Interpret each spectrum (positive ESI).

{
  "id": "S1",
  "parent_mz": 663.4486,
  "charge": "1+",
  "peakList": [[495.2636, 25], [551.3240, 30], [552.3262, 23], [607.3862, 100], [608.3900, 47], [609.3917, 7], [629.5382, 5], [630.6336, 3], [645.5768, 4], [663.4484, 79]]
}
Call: [M+H]+ of C42H63O4P, probably Tris(2,4-di-tert-butylphenyl)phosphate, CC(C)(C)c1ccc(OP(=O)(Oc2ccc(C(C)(C)C)cc2C(C)(C)C)Oc2ccc(C(C)(C)C)cc2C(C)(C)C)c(C(C)(C)C)c1. Class: Organic phosphoric acids and derivatives. RT 38.4 min.
Ranked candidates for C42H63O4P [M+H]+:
  84% Tris(2,4-di-tert-butylphenyl)phosphate, CC(C)(C)c1ccc(OP(=O)(Oc2ccc(C(C)(C)C)cc2C(C)(C)C)Oc2ccc(C(C)(C)C)cc2C(C)(C)C)c(C(C)(C)C)c1
  16% not listed
Annotated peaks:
  495.2636 C30H40O4P+
  551.3240 C34H48O4P+
  607.3862 C38H56O4P+ (loss of C4H8)
  663.4484 precursor

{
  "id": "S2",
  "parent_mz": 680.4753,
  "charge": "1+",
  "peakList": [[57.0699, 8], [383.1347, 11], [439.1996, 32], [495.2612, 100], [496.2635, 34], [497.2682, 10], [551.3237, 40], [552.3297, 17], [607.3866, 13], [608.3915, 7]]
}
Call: [M+NH4]+ of C42H63O4P; a weak lead is Tris(2,4-di-tert-butylphenyl)phosphate, CC(C)(C)c1ccc(OP(=O)(Oc2ccc(C(C)(C)C)cc2C(C)(C)C)Oc2ccc(C(C)(C)C)cc2C(C)(C)C)c(C(C)(C)C)c1 or something close to it. RT 38.4 min.
Ranked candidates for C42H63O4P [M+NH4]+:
  39% Tris(2,4-di-tert-butylphenyl)phosphate, CC(C)(C)c1ccc(OP(=O)(Oc2ccc(C(C)(C)C)cc2C(C)(C)C)Oc2ccc(C(C)(C)C)cc2C(C)(C)C)c(C(C)(C)C)c1
  3% tris(3,5-ditert-butylphenyl) phosphate, CC(C)(C)c1cc(OP(=O)(Oc2cc(C(C)(C)C)cc(C(C)(C)C)c2)Oc2cc(C(C)(C)C)cc(C(C)(C)C)c2)cc(C(C)(C)C)c1
  58% not listed
Annotated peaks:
  57.0699 C4H9+
  439.1996 C26H32O4P+
  495.2612 C30H40O4P+
  551.3237 C34H48O4P+
  607.3866 C38H56O4P+ (loss of C4H11N)

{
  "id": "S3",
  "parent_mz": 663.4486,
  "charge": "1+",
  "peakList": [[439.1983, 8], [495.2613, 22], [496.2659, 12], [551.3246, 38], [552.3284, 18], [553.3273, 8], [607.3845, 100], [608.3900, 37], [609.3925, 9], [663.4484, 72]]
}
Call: [M+H]+ of C42H63O4P, probably Tris(2,4-di-tert-butylphenyl)phosphate, CC(C)(C)c1ccc(OP(=O)(Oc2ccc(C(C)(C)C)cc2C(C)(C)C)Oc2ccc(C(C)(C)C)cc2C(C)(C)C)c(C(C)(C)C)c1. Class: Organic phosphoric acids and derivatives. RT 38.4 min.
Ranked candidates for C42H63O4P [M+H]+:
  84% Tris(2,4-di-tert-butylphenyl)phosphate, CC(C)(C)c1ccc(OP(=O)(Oc2ccc(C(C)(C)C)cc2C(C)(C)C)Oc2ccc(C(C)(C)C)cc2C(C)(C)C)c(C(C)(C)C)c1
  16% not listed
Annotated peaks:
  439.1983 C26H32O4P+
  495.2613 C30H40O4P+
  551.3246 C34H48O4P+
  607.3845 C38H56O4P+ (loss of C4H8)
  663.4484 precursor

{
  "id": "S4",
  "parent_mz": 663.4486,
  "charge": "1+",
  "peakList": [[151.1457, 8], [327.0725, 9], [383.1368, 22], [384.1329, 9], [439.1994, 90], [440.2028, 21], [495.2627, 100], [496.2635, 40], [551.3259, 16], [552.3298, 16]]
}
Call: Not annotated. RT 38.4 min.

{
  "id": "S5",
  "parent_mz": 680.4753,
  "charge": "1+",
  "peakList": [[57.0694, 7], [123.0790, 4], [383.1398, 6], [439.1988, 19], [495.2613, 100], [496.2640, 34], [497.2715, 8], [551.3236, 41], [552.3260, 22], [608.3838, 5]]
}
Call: [M+NH4]+ of C42H63O4P; a weak lead is Tris(2,4-di-tert-butylphenyl)phosphate, CC(C)(C)c1ccc(OP(=O)(Oc2ccc(C(C)(C)C)cc2C(C)(C)C)Oc2ccc(C(C)(C)C)cc2C(C)(C)C)c(C(C)(C)C)c1 or something close to it. RT 38.4 min.
Ranked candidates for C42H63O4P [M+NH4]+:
  42% Tris(2,4-di-tert-butylphenyl)phosphate, CC(C)(C)c1ccc(OP(=O)(Oc2ccc(C(C)(C)C)cc2C(C)(C)C)Oc2ccc(C(C)(C)C)cc2C(C)(C)C)c(C(C)(C)C)c1
  5% tris(3,5-ditert-butylphenyl) phosphate, CC(C)(C)c1cc(OP(=O)(Oc2cc(C(C)(C)C)cc(C(C)(C)C)c2)Oc2cc(C(C)(C)C)cc(C(C)(C)C)c2)cc(C(C)(C)C)c1
  53% not listed
Annotated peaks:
  57.0694 C4H9+
  383.1398 C22H24O4P+
  439.1988 C26H32O4P+
  495.2613 C30H40O4P+
  551.3236 C34H48O4P+
  608.3838 C37H55NO4P+ (loss of C5H12)

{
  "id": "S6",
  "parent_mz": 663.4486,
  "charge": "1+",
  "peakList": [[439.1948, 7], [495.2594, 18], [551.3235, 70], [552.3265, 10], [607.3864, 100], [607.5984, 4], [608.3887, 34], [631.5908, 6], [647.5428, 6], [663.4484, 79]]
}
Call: [M+H]+ of C42H63O4P, probably Tris(2,4-di-tert-butylphenyl)phosphate, CC(C)(C)c1ccc(OP(=O)(Oc2ccc(C(C)(C)C)cc2C(C)(C)C)Oc2ccc(C(C)(C)C)cc2C(C)(C)C)c(C(C)(C)C)c1. RT 38.5 min.
Ranked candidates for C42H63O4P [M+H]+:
  84% Tris(2,4-di-tert-butylphenyl)phosphate, CC(C)(C)c1ccc(OP(=O)(Oc2ccc(C(C)(C)C)cc2C(C)(C)C)Oc2ccc(C(C)(C)C)cc2C(C)(C)C)c(C(C)(C)C)c1
  16% not listed
Annotated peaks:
  495.2594 C30H40O4P+
  551.3235 C34H48O4P+
  607.3864 C38H56O4P+ (loss of C4H8)
  663.4484 precursor

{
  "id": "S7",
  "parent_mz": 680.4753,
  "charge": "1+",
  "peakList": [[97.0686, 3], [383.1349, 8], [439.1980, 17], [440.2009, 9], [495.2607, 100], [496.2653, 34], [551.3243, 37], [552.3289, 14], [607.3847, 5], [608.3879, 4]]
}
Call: [M+NH4]+ of C42H63O4P; a weak lead is Tris(2,4-di-tert-butylphenyl)phosphate, CC(C)(C)c1ccc(OP(=O)(Oc2ccc(C(C)(C)C)cc2C(C)(C)C)Oc2ccc(C(C)(C)C)cc2C(C)(C)C)c(C(C)(C)C)c1 or something close to it. RT 38.5 min.
Ranked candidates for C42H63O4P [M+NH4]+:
  39% Tris(2,4-di-tert-butylphenyl)phosphate, CC(C)(C)c1ccc(OP(=O)(Oc2ccc(C(C)(C)C)cc2C(C)(C)C)Oc2ccc(C(C)(C)C)cc2C(C)(C)C)c(C(C)(C)C)c1
  3% tris(3,5-ditert-butylphenyl) phosphate, CC(C)(C)c1cc(OP(=O)(Oc2cc(C(C)(C)C)cc(C(C)(C)C)c2)Oc2cc(C(C)(C)C)cc(C(C)(C)C)c2)cc(C(C)(C)C)c1
  58% not listed
Annotated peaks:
  383.1349 C22H24O4P+
  439.1980 C26H32O4P+
  495.2607 C30H40O4P+
  551.3243 C34H48O4P+
  607.3847 C38H56O4P+ (loss of C4H11N)

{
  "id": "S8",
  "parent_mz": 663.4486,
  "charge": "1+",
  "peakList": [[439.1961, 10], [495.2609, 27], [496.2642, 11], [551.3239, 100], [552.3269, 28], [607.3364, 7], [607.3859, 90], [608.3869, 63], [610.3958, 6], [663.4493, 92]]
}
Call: [M+H]+ of C42H63O4P, probably Tris(2,4-di-tert-butylphenyl)phosphate, CC(C)(C)c1ccc(OP(=O)(Oc2ccc(C(C)(C)C)cc2C(C)(C)C)Oc2ccc(C(C)(C)C)cc2C(C)(C)C)c(C(C)(C)C)c1. Class: Organic phosphoric acids and derivatives. This scan alone may not settle the call. RT 38.5 min.
Ranked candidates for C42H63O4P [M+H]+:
  77% Tris(2,4-di-tert-butylphenyl)phosphate, CC(C)(C)c1ccc(OP(=O)(Oc2ccc(C(C)(C)C)cc2C(C)(C)C)Oc2ccc(C(C)(C)C)cc2C(C)(C)C)c(C(C)(C)C)c1
  3% tris(3,5-ditert-butylphenyl) phosphate, CC(C)(C)c1cc(OP(=O)(Oc2cc(C(C)(C)C)cc(C(C)(C)C)c2)Oc2cc(C(C)(C)C)cc(C(C)(C)C)c2)cc(C(C)(C)C)c1
  20% not listed
Annotated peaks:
  495.2609 C30H40O4P+
  551.3239 C34H48O4P+
  607.3859 C38H56O4P+ (loss of C4H8)
  663.4493 precursor

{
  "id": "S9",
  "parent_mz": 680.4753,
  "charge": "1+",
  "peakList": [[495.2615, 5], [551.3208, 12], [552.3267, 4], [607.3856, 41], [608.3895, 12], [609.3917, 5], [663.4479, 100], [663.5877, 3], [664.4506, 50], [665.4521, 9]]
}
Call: Tentative composition C42H67NO4P+. This ion alone may not settle the call. RT 38.5 min.
Annotated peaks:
  495.2615 C30H40O4P+
  551.3208 C34H48O4P+
  607.3856 C38H56O4P+ (loss of C4H11N)
  663.4479 C42H64O4P+ (loss of NH3)

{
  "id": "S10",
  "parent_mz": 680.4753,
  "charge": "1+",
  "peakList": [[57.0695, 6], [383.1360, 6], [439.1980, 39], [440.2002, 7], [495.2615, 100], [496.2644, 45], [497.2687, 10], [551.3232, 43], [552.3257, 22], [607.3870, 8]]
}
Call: Tentative composition C42H67NO4P+. RT 38.5 min.
Ranked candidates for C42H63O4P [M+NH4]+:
  30% Tris(2,4-di-tert-butylphenyl)phosphate, CC(C)(C)c1ccc(OP(=O)(Oc2ccc(C(C)(C)C)cc2C(C)(C)C)Oc2ccc(C(C)(C)C)cc2C(C)(C)C)c(C(C)(C)C)c1
  70% not listed
Annotated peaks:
  57.0695 C4H9+
  383.1360 C22H24O4P+
  439.1980 C26H32O4P+
  495.2615 C30H40O4P+
  551.3232 C34H48O4P+
  607.3870 C38H56O4P+ (loss of C4H11N)

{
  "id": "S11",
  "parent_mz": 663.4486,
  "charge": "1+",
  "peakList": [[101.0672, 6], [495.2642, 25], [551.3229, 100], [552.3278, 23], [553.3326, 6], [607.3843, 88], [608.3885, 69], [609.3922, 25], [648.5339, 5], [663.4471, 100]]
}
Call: Likely formula C42H63O4P ([M+H]+, ion C42H64O4P+). This scan alone may not settle the call. RT 38.6 min.
Ranked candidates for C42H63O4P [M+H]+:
  36% Tris(2,4-di-tert-butylphenyl)phosphate, CC(C)(C)c1ccc(OP(=O)(Oc2ccc(C(C)(C)C)cc2C(C)(C)C)Oc2ccc(C(C)(C)C)cc2C(C)(C)C)c(C(C)(C)C)c1
  64% not listed
Annotated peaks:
  495.2642 C30H40O4P+
  551.3229 C34H48O4P+
  607.3843 C38H56O4P+ (loss of C4H8)
  663.4471 precursor

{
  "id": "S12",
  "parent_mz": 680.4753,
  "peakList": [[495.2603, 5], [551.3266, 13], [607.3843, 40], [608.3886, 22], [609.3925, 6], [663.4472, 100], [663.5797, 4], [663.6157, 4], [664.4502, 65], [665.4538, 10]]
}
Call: Tentatively Tris(2,4-di-tert-butylphenyl)phosphate, CC(C)(C)c1ccc(OP(=O)(Oc2ccc(C(C)(C)C)cc2C(C)(C)C)Oc2ccc(C(C)(C)C)cc2C(C)(C)C)c(C(C)(C)C)c1 (C42H63O4P, [M+NH4]+). This spectrum alone may not be enough to confirm it. RT 38.6 min.
Ranked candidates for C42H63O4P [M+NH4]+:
  50% Tris(2,4-di-tert-butylphenyl)phosphate, CC(C)(C)c1ccc(OP(=O)(Oc2ccc(C(C)(C)C)cc2C(C)(C)C)Oc2ccc(C(C)(C)C)cc2C(C)(C)C)c(C(C)(C)C)c1
  50% not listed
Annotated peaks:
  495.2603 C30H40O4P+
  551.3266 C34H48O4P+
  607.3843 C38H56O4P+ (loss of C4H11N)
  663.4472 C42H64O4P+ (loss of NH3)

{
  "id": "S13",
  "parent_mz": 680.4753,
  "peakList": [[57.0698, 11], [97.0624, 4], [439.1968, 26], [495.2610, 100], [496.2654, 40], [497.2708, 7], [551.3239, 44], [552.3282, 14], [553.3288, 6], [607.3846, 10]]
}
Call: [M+NH4]+ of C42H63O4P; a weak lead is Tris(2,4-di-tert-butylphenyl)phosphate, CC(C)(C)c1ccc(OP(=O)(Oc2ccc(C(C)(C)C)cc2C(C)(C)C)Oc2ccc(C(C)(C)C)cc2C(C)(C)C)c(C(C)(C)C)c1 or something close to it. RT 38.6 min.
Ranked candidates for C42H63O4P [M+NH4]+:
  39% Tris(2,4-di-tert-butylphenyl)phosphate, CC(C)(C)c1ccc(OP(=O)(Oc2ccc(C(C)(C)C)cc2C(C)(C)C)Oc2ccc(C(C)(C)C)cc2C(C)(C)C)c(C(C)(C)C)c1
  3% tris(3,5-ditert-butylphenyl) phosphate, CC(C)(C)c1cc(OP(=O)(Oc2cc(C(C)(C)C)cc(C(C)(C)C)c2)Oc2cc(C(C)(C)C)cc(C(C)(C)C)c2)cc(C(C)(C)C)c1
  58% not listed
Annotated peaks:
  57.0698 C4H9+
  439.1968 C26H32O4P+
  495.2610 C30H40O4P+
  551.3239 C34H48O4P+
  607.3846 C38H56O4P+ (loss of C4H11N)

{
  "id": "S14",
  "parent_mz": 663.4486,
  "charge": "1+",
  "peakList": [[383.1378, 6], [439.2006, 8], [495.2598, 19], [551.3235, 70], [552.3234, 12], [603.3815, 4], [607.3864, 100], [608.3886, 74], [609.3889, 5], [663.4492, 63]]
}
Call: Likely formula C42H63O4P ([M+H]+, ion C42H64O4P+). This scan alone may not settle the call. RT 38.6 min.
Ranked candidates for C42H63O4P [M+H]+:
  36% Tris(2,4-di-tert-butylphenyl)phosphate, CC(C)(C)c1ccc(OP(=O)(Oc2ccc(C(C)(C)C)cc2C(C)(C)C)Oc2ccc(C(C)(C)C)cc2C(C)(C)C)c(C(C)(C)C)c1
  64% not listed
Annotated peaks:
  383.1378 C22H24O4P+
  439.2006 C26H32O4P+
  495.2598 C30H40O4P+
  551.3235 C34H48O4P+
  607.3864 C38H56O4P+ (loss of C4H8)
  663.4492 precursor

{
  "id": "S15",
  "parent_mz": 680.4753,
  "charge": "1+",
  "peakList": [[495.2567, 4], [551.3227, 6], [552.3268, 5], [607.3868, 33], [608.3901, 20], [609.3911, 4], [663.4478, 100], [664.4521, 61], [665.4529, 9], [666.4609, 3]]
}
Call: Tentative composition C42H67NO4P+. This ion alone may not settle the call. RT 38.6 min.
Annotated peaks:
  551.3227 C34H48O4P+
  607.3868 C38H56O4P+ (loss of C4H11N)
  608.3901 C38H57O4P+•
  663.4478 C42H64O4P+ (loss of NH3)
  664.4521 C42H65O4P+•

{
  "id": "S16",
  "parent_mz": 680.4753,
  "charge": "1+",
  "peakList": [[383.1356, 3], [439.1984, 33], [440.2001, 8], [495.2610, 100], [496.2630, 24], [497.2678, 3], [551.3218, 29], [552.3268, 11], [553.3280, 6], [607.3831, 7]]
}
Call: [M+NH4]+ of C42H63O4P; a weak lead is Tris(2,4-di-tert-butylphenyl)phosphate, CC(C)(C)c1ccc(OP(=O)(Oc2ccc(C(C)(C)C)cc2C(C)(C)C)Oc2ccc(C(C)(C)C)cc2C(C)(C)C)c(C(C)(C)C)c1 or something close to it. RT 38.6 min.
Ranked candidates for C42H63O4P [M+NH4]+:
  42% Tris(2,4-di-tert-butylphenyl)phosphate, CC(C)(C)c1ccc(OP(=O)(Oc2ccc(C(C)(C)C)cc2C(C)(C)C)Oc2ccc(C(C)(C)C)cc2C(C)(C)C)c(C(C)(C)C)c1
  5% tris(3,5-ditert-butylphenyl) phosphate, CC(C)(C)c1cc(OP(=O)(Oc2cc(C(C)(C)C)cc(C(C)(C)C)c2)Oc2cc(C(C)(C)C)cc(C(C)(C)C)c2)cc(C(C)(C)C)c1
  53% not listed
Annotated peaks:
  439.1984 C26H32O4P+
  495.2610 C30H40O4P+
  551.3218 C34H48O4P+
  607.3831 C38H56O4P+ (loss of C4H11N)

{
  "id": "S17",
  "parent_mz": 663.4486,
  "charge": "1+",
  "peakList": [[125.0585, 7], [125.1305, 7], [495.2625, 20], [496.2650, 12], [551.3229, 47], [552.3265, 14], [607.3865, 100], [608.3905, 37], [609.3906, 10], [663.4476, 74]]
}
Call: [M+H]+ of C42H63O4P, probably Tris(2,4-di-tert-butylphenyl)phosphate, CC(C)(C)c1ccc(OP(=O)(Oc2ccc(C(C)(C)C)cc2C(C)(C)C)Oc2ccc(C(C)(C)C)cc2C(C)(C)C)c(C(C)(C)C)c1. Class: Organic phosphoric acids and derivatives. RT 38.7 min.
Ranked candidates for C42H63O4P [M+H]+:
  85% Tris(2,4-di-tert-butylphenyl)phosphate, CC(C)(C)c1ccc(OP(=O)(Oc2ccc(C(C)(C)C)cc2C(C)(C)C)Oc2ccc(C(C)(C)C)cc2C(C)(C)C)c(C(C)(C)C)c1
  15% not listed
Annotated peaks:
  125.1305 C9H17+
  495.2625 C30H40O4P+
  551.3229 C34H48O4P+
  607.3865 C38H56O4P+ (loss of C4H8)
  663.4476 precursor

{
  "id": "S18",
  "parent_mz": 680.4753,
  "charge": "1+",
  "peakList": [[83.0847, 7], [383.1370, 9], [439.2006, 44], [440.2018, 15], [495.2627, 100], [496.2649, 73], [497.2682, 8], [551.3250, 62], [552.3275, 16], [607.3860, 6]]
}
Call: [M+NH4]+ of C42H63O4P; a weak lead is Tris(2,4-di-tert-butylphenyl)phosphate, CC(C)(C)c1ccc(OP(=O)(Oc2ccc(C(C)(C)C)cc2C(C)(C)C)Oc2ccc(C(C)(C)C)cc2C(C)(C)C)c(C(C)(C)C)c1 or something close to it. RT 38.7 min.
Ranked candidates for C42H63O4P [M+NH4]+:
  42% Tris(2,4-di-tert-butylphenyl)phosphate, CC(C)(C)c1ccc(OP(=O)(Oc2ccc(C(C)(C)C)cc2C(C)(C)C)Oc2ccc(C(C)(C)C)cc2C(C)(C)C)c(C(C)(C)C)c1
  5% tris(3,5-ditert-butylphenyl) phosphate, CC(C)(C)c1cc(OP(=O)(Oc2cc(C(C)(C)C)cc(C(C)(C)C)c2)Oc2cc(C(C)(C)C)cc(C(C)(C)C)c2)cc(C(C)(C)C)c1
  53% not listed
Annotated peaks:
  83.0847 C6H11+
  383.1370 C22H24O4P+
  439.2006 C26H32O4P+
  495.2627 C30H40O4P+
  551.3250 C34H48O4P+
  607.3860 C38H56O4P+ (loss of C4H11N)

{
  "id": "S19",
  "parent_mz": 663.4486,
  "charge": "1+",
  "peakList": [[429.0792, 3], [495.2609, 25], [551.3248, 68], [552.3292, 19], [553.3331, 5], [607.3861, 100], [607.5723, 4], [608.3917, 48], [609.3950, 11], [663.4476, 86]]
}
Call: [M+H]+ of C42H63O4P, probably Tris(2,4-di-tert-butylphenyl)phosphate, CC(C)(C)c1ccc(OP(=O)(Oc2ccc(C(C)(C)C)cc2C(C)(C)C)Oc2ccc(C(C)(C)C)cc2C(C)(C)C)c(C(C)(C)C)c1. Class: Organic phosphoric acids and derivatives. RT 38.7 min.
Ranked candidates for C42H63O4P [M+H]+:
  85% Tris(2,4-di-tert-butylphenyl)phosphate, CC(C)(C)c1ccc(OP(=O)(Oc2ccc(C(C)(C)C)cc2C(C)(C)C)Oc2ccc(C(C)(C)C)cc2C(C)(C)C)c(C(C)(C)C)c1
  15% not listed
Annotated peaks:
  495.2609 C30H40O4P+
  551.3248 C34H48O4P+
  607.3861 C38H56O4P+ (loss of C4H8)
  663.4476 precursor

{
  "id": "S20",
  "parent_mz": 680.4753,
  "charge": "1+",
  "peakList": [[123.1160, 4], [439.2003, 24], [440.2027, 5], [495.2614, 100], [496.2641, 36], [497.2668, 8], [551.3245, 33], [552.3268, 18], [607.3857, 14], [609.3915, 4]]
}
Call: [M+NH4]+ of C42H63O4P; a weak lead is Tris(2,4-di-tert-butylphenyl)phosphate, CC(C)(C)c1ccc(OP(=O)(Oc2ccc(C(C)(C)C)cc2C(C)(C)C)Oc2ccc(C(C)(C)C)cc2C(C)(C)C)c(C(C)(C)C)c1 or something close to it. RT 38.8 min.
Ranked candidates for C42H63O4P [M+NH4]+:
  42% Tris(2,4-di-tert-butylphenyl)phosphate, CC(C)(C)c1ccc(OP(=O)(Oc2ccc(C(C)(C)C)cc2C(C)(C)C)Oc2ccc(C(C)(C)C)cc2C(C)(C)C)c(C(C)(C)C)c1
  5% tris(3,5-ditert-butylphenyl) phosphate, CC(C)(C)c1cc(OP(=O)(Oc2cc(C(C)(C)C)cc(C(C)(C)C)c2)Oc2cc(C(C)(C)C)cc(C(C)(C)C)c2)cc(C(C)(C)C)c1
  53% not listed
Annotated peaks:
  439.2003 C26H32O4P+
  495.2614 C30H40O4P+
  551.3245 C34H48O4P+
  607.3857 C38H56O4P+ (loss of C4H11N)

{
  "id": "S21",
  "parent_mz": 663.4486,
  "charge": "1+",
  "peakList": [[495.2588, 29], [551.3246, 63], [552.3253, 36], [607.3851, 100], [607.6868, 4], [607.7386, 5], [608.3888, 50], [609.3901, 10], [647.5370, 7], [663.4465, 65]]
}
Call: [M+H]+ of C42H63O4P, probably Tris(2,4-di-tert-butylphenyl)phosphate, CC(C)(C)c1ccc(OP(=O)(Oc2ccc(C(C)(C)C)cc2C(C)(C)C)Oc2ccc(C(C)(C)C)cc2C(C)(C)C)c(C(C)(C)C)c1. This scan alone may not settle the call. RT 38.8 min.
Ranked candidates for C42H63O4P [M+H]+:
  77% Tris(2,4-di-tert-butylphenyl)phosphate, CC(C)(C)c1ccc(OP(=O)(Oc2ccc(C(C)(C)C)cc2C(C)(C)C)Oc2ccc(C(C)(C)C)cc2C(C)(C)C)c(C(C)(C)C)c1
  3% tris(3,5-ditert-butylphenyl) phosphate, CC(C)(C)c1cc(OP(=O)(Oc2cc(C(C)(C)C)cc(C(C)(C)C)c2)Oc2cc(C(C)(C)C)cc(C(C)(C)C)c2)cc(C(C)(C)C)c1
  20% not listed
Annotated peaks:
  495.2588 C30H40O4P+
  551.3246 C34H48O4P+
  607.3851 C38H56O4P+ (loss of C4H8)
  663.4465 precursor

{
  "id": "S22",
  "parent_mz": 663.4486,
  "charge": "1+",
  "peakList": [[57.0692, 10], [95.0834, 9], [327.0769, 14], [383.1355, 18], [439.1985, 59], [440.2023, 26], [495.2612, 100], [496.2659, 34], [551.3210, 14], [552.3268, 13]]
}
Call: Small ions: 57.0692 C4H9+. RT 38.8 min.

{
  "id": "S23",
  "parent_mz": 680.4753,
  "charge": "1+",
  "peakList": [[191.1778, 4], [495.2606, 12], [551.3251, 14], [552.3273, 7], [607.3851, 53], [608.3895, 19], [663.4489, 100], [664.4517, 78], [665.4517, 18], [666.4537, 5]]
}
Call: Tentative composition C42H67NO4P+. This ion alone may not settle the call. RT 38.8 min.
Annotated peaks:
  191.1778 C14H23+
  495.2606 C30H40O4P+
  551.3251 C34H48O4P+
  607.3851 C38H56O4P+ (loss of C4H11N)
  663.4489 C42H64O4P+ (loss of NH3)
  664.4517 C42H65O4P+•
  665.4517 C41H64NO4P+•

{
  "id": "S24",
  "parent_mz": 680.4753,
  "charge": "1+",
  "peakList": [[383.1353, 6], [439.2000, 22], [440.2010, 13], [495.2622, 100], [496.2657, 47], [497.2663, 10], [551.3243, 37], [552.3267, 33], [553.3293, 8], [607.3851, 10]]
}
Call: [M+NH4]+ of C42H63O4P; a weak lead is Tris(2,4-di-tert-butylphenyl)phosphate, CC(C)(C)c1ccc(OP(=O)(Oc2ccc(C(C)(C)C)cc2C(C)(C)C)Oc2ccc(C(C)(C)C)cc2C(C)(C)C)c(C(C)(C)C)c1 or something close to it. RT 38.8 min.
Ranked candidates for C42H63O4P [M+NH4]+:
  38% Tris(2,4-di-tert-butylphenyl)phosphate, CC(C)(C)c1ccc(OP(=O)(Oc2ccc(C(C)(C)C)cc2C(C)(C)C)Oc2ccc(C(C)(C)C)cc2C(C)(C)C)c(C(C)(C)C)c1
  3% tris(3,5-ditert-butylphenyl) phosphate, CC(C)(C)c1cc(OP(=O)(Oc2cc(C(C)(C)C)cc(C(C)(C)C)c2)Oc2cc(C(C)(C)C)cc(C(C)(C)C)c2)cc(C(C)(C)C)c1
  59% not listed
Annotated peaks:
  383.1353 C22H24O4P+
  439.2000 C26H32O4P+
  495.2622 C30H40O4P+
  551.3243 C34H48O4P+
  607.3851 C38H56O4P+ (loss of C4H11N)

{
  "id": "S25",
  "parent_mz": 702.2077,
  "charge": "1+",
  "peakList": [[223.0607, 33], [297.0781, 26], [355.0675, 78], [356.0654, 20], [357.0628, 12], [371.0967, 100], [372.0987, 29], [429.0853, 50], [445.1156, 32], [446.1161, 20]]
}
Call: Likely siloxane background ion. RT 38.8 min.

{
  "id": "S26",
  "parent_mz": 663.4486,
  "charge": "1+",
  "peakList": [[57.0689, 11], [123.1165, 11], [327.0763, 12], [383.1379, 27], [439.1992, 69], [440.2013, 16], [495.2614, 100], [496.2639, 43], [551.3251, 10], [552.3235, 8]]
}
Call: Small ions: 123.1165 C9H15+, 57.0689 C4H9+. RT 38.9 min.

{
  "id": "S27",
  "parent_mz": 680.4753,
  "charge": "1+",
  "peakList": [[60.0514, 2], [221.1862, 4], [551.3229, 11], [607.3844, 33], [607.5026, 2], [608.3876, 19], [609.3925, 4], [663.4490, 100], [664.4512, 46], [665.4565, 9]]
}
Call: Tentatively Tris(2,4-di-tert-butylphenyl)phosphate, CC(C)(C)c1ccc(OP(=O)(Oc2ccc(C(C)(C)C)cc2C(C)(C)C)Oc2ccc(C(C)(C)C)cc2C(C)(C)C)c(C(C)(C)C)c1 (C42H63O4P, [M+NH4]+). This ion alone may not settle the call. RT 38.9 min.
Annotated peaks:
  551.3229 C34H48O4P+
  607.3844 C38H56O4P+ (loss of C4H11N)
  663.4490 C42H64O4P+ (loss of NH3)

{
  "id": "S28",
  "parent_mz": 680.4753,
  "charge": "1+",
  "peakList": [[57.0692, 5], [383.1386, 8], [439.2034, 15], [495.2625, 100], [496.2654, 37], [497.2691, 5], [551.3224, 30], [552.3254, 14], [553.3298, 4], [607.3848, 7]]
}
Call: Tentative composition C42H67NO4P+. RT 38.9 min.
Ranked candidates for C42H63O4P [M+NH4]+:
  30% Tris(2,4-di-tert-butylphenyl)phosphate, CC(C)(C)c1ccc(OP(=O)(Oc2ccc(C(C)(C)C)cc2C(C)(C)C)Oc2ccc(C(C)(C)C)cc2C(C)(C)C)c(C(C)(C)C)c1
  70% not listed
Annotated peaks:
  57.0692 C4H9+
  383.1386 C22H24O4P+
  495.2625 C30H40O4P+
  551.3224 C34H48O4P+
  607.3848 C38H56O4P+ (loss of C4H11N)

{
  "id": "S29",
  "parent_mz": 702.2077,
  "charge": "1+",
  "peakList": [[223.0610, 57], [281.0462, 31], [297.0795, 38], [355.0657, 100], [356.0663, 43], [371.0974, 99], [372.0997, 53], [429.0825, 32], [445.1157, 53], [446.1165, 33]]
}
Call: Likely siloxane background ion. RT 38.9 min.

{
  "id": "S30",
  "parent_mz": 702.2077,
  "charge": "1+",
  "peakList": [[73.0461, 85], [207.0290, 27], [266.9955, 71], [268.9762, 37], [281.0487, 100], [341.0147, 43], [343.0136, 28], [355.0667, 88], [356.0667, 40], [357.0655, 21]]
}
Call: Unassigned. RT 38.9 min.

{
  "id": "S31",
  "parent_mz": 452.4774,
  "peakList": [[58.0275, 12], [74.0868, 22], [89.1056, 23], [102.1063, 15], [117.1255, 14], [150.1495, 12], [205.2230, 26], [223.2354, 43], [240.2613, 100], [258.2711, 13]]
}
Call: Small ions: 117.1255 C7H17O+, 89.1056 C4H13N2+, 58.0275 C2H4NO+. RT 38.9 min.

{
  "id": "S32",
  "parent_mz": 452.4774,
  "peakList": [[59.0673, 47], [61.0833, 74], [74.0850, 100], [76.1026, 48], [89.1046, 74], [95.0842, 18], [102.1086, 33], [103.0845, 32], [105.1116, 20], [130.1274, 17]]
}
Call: Small ions: 105.1116 C3H13N4+, 95.0842 C7H11+. RT 38.9 min.

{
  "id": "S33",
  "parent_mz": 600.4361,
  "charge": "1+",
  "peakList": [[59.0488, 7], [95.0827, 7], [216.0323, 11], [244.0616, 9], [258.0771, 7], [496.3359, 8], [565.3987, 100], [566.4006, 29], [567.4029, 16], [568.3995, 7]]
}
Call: Tentative composition C40H58NO3+. RT 38.9 min.
Annotated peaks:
  59.0488 C3H7O+
  565.3987 C40H53O2+ (loss of H2O + NH3)

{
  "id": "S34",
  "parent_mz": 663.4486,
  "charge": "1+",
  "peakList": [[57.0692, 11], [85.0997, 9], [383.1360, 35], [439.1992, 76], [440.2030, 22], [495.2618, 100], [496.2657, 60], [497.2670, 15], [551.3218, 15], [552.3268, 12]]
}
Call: Small ions: 85.0997 C6H13+, 57.0692 C4H9+. RT 39.0 min.

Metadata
Acquired on: 6520 Quadrupole Time-of-Flight LC/MS
Run type: blank
Title: Exometabolome of Brachypodium and rhizosphere Pseudomonas fluorescens with and without Fe
